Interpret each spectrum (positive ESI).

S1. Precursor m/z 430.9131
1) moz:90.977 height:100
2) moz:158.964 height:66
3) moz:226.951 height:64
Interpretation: Likely salt cluster ion: C6H6O12Na7+. (p = 0.84). Elutes at 16 s.

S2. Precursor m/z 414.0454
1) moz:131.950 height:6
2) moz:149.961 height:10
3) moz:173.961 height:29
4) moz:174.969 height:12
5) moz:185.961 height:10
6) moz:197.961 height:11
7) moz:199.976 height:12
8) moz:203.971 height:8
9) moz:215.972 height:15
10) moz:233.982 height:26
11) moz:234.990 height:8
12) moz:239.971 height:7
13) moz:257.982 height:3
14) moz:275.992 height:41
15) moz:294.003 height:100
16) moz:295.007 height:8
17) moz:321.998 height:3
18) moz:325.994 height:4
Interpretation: Likely inorganic or metal-containing ion. (p = 0.80). Elutes at 19 s.

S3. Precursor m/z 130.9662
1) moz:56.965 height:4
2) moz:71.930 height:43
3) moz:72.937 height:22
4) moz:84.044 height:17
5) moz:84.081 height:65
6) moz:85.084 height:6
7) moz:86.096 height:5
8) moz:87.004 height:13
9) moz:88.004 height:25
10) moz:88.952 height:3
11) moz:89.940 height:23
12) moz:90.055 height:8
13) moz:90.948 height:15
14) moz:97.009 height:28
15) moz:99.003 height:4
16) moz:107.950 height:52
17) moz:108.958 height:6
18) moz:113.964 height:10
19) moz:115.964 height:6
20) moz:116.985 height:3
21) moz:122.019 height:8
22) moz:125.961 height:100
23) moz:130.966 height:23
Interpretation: Likely inorganic or metal-containing ion. (p = 0.80). Elutes at 20 s.

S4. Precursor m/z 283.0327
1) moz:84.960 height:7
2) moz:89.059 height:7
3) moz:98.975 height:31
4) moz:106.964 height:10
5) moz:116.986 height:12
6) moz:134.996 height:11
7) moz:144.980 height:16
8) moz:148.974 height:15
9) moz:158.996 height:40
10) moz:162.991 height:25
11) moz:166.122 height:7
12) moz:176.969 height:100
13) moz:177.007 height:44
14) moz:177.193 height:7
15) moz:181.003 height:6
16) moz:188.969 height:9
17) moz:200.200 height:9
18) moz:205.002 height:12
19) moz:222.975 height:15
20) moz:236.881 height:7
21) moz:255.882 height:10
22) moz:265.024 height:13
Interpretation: Not annotated. Elutes at 21 s.

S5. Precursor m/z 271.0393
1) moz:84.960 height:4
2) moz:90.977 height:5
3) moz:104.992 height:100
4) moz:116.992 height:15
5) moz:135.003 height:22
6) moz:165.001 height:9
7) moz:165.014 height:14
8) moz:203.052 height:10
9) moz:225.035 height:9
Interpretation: Tentative formulas, best first: C8H16O6PS+ 0.11. Elutes at 18 s.

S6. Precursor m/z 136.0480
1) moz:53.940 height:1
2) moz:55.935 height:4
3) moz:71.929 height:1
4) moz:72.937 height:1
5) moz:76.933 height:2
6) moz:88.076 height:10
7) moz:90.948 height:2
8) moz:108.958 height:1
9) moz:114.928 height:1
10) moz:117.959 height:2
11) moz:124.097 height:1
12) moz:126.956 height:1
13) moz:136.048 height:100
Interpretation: Ion formula C4H7N3NaO+; adduct and structure open. Another ion of the same compound would help confirm this. Elutes at 16 s.

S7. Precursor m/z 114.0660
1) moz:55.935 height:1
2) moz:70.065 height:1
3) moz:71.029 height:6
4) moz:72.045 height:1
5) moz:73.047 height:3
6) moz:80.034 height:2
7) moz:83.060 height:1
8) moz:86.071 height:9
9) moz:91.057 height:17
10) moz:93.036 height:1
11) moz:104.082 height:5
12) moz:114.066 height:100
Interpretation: Ion formula C4H8N3O+; adduct and structure open. Elutes at 15 s.

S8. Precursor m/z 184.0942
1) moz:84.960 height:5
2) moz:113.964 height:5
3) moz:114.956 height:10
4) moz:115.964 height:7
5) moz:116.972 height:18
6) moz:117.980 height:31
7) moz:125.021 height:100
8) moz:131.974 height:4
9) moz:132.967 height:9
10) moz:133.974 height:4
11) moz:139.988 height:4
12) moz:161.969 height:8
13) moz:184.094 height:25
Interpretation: Tentatively Carnitine, C[N+](C)(C)CC(O)CC(=O)O (C7H15NO3, [M+Na]+). (p = 0.54). Elutes at 16 s.
Structure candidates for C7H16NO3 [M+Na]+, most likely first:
Carnitine, C[N+](C)(C)CC(O)CC(=O)O 0.54
none of these 0.46

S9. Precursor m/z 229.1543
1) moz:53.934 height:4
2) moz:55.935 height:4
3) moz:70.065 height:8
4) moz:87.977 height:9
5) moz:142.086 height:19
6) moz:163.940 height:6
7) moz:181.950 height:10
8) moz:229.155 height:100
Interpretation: Tentative composition C11H21N2O3+. Elutes at 21 s.

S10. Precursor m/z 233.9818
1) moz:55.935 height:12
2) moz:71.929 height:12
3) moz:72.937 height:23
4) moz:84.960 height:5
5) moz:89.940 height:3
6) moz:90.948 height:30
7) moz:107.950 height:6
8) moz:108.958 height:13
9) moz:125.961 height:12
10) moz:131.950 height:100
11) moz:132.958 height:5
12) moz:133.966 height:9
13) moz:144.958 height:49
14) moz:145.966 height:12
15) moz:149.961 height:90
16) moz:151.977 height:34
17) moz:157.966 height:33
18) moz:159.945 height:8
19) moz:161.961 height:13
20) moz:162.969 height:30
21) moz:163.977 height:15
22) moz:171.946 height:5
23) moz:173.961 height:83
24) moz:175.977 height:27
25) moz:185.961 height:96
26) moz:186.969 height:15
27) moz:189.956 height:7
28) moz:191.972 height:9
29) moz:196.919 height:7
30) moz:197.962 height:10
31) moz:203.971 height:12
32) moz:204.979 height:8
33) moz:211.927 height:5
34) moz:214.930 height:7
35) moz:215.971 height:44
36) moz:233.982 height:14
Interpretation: Likely inorganic or metal-containing ion. (p = 0.80). Elutes at 19 s.

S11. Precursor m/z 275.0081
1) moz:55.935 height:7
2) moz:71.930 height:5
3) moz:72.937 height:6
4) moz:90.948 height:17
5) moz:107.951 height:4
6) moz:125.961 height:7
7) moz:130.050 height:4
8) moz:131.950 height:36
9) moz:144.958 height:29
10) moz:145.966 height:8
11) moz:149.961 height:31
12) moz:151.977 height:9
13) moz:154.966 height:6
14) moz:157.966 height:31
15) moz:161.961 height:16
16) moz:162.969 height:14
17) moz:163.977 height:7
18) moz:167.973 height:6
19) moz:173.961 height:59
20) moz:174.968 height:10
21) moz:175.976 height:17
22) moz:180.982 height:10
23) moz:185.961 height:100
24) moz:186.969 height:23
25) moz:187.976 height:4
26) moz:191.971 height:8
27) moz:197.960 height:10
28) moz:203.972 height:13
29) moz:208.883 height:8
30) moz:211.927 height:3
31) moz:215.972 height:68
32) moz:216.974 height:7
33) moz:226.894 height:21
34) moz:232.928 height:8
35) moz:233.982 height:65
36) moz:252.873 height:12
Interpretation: Likely inorganic or metal-containing ion. (p = 0.80). Elutes at 19 s.

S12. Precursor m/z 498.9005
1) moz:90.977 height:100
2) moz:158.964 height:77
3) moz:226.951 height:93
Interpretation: Likely salt cluster ion: C7H3O10F6Na6+. (p = 0.96). Elutes at 16 s.

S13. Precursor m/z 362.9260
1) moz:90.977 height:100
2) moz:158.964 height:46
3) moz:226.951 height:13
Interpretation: Likely salt cluster ion: C5H5O10Na6+. (p = 0.94). Elutes at 15 s.

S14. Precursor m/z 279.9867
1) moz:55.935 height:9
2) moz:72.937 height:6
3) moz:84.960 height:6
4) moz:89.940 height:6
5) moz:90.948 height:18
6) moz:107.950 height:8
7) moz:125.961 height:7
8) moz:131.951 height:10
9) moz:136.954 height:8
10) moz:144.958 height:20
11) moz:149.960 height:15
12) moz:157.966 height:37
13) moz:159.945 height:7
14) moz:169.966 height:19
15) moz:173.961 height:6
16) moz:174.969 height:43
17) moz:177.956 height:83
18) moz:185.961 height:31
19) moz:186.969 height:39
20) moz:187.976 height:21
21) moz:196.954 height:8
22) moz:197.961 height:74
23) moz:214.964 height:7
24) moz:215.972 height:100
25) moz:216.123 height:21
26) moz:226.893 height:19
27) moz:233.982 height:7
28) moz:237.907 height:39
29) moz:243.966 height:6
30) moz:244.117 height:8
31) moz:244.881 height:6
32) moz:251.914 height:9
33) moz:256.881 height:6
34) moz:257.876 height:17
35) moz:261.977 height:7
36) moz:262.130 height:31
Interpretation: Likely inorganic or metal-containing ion. (p = 0.80). Elutes at 20 s.

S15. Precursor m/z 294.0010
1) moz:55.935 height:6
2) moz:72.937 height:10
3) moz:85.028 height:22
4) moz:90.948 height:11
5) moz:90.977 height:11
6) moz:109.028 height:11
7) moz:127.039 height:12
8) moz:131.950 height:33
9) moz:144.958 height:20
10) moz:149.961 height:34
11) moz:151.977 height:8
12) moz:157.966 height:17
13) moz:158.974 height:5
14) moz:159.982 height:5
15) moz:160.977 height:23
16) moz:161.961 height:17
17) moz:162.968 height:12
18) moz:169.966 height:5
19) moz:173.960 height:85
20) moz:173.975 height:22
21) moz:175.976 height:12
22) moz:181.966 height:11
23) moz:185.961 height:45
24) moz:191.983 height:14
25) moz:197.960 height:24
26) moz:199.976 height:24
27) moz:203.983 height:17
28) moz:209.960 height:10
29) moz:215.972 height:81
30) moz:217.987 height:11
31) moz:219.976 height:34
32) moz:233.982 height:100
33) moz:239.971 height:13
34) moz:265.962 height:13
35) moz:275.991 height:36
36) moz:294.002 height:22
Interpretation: Likely inorganic or metal-containing ion. (p = 0.80). Elutes at 18 s.

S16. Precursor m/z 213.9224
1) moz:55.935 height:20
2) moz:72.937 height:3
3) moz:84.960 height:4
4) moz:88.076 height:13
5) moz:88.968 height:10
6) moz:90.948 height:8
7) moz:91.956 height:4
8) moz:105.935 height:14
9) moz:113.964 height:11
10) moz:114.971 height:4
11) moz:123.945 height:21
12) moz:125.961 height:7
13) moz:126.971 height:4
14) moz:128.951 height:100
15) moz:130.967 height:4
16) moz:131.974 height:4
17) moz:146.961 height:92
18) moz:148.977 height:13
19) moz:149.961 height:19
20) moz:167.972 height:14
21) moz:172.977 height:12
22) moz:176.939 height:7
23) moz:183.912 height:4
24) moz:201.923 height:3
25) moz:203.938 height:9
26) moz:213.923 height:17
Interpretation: Likely inorganic or metal-containing ion. (p = 0.80). Elutes at 20 s.

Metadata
Organism or sample type: Homo sapiens
Instrument: Q Exactive
Dose: dilution factor 125
Method: Luna 1.6 um C18 PS
Material: serum (NIST SRM 1950)
Extract: 80% ethanol
Dataset: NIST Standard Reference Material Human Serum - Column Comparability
